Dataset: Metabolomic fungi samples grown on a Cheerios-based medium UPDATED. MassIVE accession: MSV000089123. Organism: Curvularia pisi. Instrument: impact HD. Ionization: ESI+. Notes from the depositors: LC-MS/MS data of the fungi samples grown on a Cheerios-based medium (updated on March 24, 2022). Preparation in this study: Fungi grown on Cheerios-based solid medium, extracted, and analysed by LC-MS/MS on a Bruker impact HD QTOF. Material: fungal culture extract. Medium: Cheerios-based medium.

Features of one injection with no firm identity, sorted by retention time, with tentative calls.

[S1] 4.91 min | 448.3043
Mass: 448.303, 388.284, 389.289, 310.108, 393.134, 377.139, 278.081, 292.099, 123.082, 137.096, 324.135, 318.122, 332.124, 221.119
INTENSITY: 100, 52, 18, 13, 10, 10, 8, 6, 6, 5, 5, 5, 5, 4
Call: Best ion formula, uncertain: C24H43NNaO5+.

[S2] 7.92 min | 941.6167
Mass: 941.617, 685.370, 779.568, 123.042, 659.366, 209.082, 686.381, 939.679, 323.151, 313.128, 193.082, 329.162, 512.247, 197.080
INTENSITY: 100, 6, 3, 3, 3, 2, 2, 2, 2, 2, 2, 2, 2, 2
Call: Losses from the precursor: C6H10O5 to 779.568.

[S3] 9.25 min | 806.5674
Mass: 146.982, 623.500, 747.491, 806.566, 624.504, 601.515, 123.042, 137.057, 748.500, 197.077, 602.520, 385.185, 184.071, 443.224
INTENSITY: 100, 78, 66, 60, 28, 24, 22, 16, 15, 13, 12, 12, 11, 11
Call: Tentatively the lipid PC O-36:4;O (C44H82NO8P, [M+Na]+). Estimated probability 0.56.
Fragment ions: 146.982: C2H5NaO4P+; 806.566: C44H82NNaO8P+ (precursor)
